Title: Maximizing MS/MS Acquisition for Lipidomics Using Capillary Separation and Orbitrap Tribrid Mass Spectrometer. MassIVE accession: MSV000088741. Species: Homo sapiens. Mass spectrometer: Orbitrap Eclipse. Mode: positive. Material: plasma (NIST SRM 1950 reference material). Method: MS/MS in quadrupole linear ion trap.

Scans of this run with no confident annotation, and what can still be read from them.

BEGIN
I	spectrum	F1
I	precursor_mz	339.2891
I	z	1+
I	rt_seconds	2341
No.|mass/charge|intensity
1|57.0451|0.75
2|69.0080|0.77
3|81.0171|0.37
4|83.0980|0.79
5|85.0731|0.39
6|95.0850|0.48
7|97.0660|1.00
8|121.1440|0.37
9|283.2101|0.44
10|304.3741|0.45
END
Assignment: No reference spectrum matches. Formula: undetermined.

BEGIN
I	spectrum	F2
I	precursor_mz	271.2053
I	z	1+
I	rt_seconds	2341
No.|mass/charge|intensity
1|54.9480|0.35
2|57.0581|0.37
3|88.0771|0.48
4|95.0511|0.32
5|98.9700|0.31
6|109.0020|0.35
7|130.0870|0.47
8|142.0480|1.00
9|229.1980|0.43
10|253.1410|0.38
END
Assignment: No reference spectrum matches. Formula: undetermined.

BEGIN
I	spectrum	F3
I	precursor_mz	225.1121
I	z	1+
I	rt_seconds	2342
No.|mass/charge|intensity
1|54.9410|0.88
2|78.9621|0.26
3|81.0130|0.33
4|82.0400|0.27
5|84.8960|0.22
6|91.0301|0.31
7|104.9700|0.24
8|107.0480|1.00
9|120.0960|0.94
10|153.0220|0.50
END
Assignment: Ion formula probably C12H17O4+. Much of the strong signal is not assigned to this ion.

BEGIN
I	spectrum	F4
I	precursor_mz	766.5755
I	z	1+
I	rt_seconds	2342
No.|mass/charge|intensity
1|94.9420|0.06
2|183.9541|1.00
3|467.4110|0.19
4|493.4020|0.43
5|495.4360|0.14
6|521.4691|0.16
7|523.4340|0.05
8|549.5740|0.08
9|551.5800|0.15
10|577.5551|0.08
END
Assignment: Ion formula probably C44H81NO7P+. This scan alone may not settle the call.

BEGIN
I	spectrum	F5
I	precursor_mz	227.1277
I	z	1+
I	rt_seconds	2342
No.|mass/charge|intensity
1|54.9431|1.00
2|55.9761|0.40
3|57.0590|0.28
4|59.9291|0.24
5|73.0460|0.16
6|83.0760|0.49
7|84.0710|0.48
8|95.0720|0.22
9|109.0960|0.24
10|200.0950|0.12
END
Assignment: The ion is C12H19O4+. This scan alone may not settle the call. Much of the strong signal is not assigned to this ion.

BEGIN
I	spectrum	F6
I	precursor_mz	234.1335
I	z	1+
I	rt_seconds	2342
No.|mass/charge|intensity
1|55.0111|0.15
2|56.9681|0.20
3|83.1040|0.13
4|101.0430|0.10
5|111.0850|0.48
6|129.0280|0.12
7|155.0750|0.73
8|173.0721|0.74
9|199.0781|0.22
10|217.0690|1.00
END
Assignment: Ion formula probably C10H20NO5+. This scan alone may not settle the call. Much of the strong signal is not assigned to this ion.

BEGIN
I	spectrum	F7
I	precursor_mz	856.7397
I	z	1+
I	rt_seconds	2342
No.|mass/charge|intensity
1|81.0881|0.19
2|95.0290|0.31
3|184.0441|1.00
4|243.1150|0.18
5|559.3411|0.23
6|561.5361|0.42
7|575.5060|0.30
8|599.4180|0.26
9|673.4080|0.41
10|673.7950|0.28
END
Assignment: Ion formula probably C54H98NO6+. Much of the strong signal is not assigned to this ion.

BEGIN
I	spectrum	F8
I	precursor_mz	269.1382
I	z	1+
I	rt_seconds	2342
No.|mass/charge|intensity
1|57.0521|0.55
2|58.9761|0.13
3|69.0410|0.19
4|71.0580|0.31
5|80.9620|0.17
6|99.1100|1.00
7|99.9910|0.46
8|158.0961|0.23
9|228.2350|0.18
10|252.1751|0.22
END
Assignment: Ion formula probably C14H21O5+. This scan alone may not settle the call. Much of the strong signal is not assigned to this ion.

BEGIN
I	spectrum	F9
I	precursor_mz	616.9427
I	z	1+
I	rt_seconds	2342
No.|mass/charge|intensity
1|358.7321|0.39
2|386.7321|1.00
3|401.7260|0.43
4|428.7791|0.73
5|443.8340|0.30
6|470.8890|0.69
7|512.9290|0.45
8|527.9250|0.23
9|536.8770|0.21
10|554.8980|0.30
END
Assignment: Reads as inorganic or metal-containing ion.

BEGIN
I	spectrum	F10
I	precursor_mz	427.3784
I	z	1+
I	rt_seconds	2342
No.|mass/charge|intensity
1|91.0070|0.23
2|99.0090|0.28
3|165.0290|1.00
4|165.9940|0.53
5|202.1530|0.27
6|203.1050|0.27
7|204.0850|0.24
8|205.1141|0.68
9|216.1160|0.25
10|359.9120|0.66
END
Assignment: The ion is C26H51O4+. This scan alone may not settle the call. Much of the strong signal is not assigned to this ion.

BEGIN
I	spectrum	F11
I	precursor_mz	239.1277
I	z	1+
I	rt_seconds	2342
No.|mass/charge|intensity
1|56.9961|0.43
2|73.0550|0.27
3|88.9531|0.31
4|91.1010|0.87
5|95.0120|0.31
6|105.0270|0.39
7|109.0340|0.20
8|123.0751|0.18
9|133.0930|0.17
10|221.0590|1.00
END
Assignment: Ion formula probably C13H19O4+. Possibly formed in the source. Much of the strong signal is not assigned to this ion.

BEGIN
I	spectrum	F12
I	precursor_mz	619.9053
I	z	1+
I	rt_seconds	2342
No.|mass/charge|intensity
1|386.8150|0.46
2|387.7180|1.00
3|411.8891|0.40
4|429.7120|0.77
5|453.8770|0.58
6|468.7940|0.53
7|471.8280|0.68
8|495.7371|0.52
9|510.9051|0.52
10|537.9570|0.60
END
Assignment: Reads as inorganic or metal-containing ion.

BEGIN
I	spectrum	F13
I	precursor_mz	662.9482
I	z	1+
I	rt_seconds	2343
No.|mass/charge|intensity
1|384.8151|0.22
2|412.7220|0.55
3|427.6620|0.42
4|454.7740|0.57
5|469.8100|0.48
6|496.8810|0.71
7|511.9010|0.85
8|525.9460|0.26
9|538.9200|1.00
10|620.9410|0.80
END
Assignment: Reads as inorganic or metal-containing ion.

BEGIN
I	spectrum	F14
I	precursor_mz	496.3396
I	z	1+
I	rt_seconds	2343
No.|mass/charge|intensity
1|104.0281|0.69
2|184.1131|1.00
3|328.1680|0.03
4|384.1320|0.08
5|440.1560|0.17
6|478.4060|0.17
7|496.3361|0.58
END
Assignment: The ion is C24H51NO7P+. This scan alone may not settle the call.

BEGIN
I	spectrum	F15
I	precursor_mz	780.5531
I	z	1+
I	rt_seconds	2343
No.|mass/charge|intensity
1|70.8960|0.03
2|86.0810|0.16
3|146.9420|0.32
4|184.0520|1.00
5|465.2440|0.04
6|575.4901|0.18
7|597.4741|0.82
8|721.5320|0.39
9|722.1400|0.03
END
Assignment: C42H80NNaO8P+; most likely C42H80NO8P as [M+Na]+. No structure assigned. Likely class: Glycerophospholipids. This scan alone may not settle the call.

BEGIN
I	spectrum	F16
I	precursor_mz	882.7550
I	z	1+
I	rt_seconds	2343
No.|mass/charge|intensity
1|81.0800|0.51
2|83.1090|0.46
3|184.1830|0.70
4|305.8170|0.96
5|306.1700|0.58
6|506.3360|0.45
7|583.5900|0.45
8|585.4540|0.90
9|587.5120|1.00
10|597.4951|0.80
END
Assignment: The ion is C56H100NO6+.

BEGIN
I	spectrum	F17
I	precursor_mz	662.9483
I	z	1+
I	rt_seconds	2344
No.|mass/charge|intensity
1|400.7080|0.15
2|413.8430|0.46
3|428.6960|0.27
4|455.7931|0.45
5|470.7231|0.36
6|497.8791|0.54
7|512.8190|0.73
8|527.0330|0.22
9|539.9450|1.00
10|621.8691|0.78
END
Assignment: Reads as inorganic or metal-containing ion.

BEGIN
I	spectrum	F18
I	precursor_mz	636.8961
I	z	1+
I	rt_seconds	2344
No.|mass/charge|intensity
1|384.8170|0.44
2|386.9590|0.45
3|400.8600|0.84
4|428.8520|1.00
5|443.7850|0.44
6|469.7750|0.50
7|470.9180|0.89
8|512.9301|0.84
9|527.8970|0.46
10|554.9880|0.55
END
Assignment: Reads as inorganic or metal-containing ion.

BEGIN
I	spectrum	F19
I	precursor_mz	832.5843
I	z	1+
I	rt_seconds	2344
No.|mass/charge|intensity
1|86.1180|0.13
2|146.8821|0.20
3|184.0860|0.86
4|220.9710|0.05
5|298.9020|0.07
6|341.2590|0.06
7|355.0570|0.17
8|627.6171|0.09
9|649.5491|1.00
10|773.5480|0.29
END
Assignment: Ion formula probably C48H83NO8P+. This scan alone may not settle the call.

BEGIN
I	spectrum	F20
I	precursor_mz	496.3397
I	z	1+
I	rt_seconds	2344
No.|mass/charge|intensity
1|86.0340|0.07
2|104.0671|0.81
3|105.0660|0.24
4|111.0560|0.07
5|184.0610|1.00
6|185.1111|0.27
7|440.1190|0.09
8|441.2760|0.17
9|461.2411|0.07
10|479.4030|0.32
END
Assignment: Ion formula probably C24H51NO7P+. This scan alone may not settle the call.

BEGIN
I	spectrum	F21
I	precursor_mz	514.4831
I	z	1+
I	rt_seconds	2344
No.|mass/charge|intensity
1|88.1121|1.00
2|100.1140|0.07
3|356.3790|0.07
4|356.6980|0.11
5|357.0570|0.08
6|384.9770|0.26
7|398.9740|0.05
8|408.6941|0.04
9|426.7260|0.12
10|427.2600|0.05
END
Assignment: Ion formula probably C31H64NO4+.

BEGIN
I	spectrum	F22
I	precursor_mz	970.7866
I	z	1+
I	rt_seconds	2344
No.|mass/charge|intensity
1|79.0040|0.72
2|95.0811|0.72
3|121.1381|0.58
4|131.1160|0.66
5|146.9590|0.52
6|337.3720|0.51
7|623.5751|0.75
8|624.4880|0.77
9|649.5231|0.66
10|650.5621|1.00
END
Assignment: Ion formula probably C63H104NO6+.

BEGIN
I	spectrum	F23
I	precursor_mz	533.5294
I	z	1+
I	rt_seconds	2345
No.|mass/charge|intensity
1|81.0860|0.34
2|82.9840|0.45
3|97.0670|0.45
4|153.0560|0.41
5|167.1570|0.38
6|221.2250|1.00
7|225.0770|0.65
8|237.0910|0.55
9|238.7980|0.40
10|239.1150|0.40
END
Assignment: Ion formula probably C36H69O2+. Much of the strong signal is not assigned to this ion.

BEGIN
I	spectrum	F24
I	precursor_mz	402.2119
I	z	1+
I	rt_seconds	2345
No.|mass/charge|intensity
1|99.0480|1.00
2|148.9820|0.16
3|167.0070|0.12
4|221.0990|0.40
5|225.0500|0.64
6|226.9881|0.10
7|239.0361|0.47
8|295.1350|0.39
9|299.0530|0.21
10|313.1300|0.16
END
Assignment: Reads as siloxane background ion. This scan alone may not settle the call.

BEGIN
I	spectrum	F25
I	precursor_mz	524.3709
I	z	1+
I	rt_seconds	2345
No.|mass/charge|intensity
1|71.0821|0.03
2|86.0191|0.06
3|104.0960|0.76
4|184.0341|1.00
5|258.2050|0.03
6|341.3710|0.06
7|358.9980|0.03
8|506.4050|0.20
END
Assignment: Ion formula probably C26H55NO7P+. This scan alone may not settle the call. Much of the strong signal is not assigned to this ion.

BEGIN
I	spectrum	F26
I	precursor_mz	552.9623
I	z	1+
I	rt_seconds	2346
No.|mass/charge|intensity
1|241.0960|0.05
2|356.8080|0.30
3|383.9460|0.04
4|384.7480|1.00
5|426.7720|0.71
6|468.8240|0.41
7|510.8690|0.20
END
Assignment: Reads as inorganic or metal-containing ion.

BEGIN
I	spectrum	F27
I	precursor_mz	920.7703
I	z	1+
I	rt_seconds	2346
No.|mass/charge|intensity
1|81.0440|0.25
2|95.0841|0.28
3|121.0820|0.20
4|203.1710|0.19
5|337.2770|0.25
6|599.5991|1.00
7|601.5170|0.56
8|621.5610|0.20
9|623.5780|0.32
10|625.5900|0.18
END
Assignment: The ion is C59H102NO6+.

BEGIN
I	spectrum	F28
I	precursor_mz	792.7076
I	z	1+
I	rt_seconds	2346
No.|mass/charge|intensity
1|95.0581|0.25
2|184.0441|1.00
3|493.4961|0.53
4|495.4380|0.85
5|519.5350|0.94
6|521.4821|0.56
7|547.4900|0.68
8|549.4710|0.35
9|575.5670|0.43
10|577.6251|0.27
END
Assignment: Ion formula probably C49H94NO6+. Likely class: Glycerolipids.
Fragment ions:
  493.4961 C33H65O2+
  495.4380 C31H59O4+
  547.4900 C32H67O6+
  577.6251 C40H81O+

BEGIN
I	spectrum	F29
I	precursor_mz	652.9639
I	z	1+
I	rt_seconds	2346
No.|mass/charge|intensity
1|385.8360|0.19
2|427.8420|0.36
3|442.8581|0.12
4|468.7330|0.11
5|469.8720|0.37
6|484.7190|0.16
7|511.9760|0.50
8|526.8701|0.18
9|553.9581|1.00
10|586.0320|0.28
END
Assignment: Reads as inorganic or metal-containing ion.

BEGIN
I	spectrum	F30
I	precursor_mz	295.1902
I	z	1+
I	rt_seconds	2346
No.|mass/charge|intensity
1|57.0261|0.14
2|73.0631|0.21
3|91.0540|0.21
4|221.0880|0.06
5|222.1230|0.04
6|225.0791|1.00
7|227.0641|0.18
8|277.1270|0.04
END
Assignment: Reads as siloxane background ion. This scan alone may not settle the call.
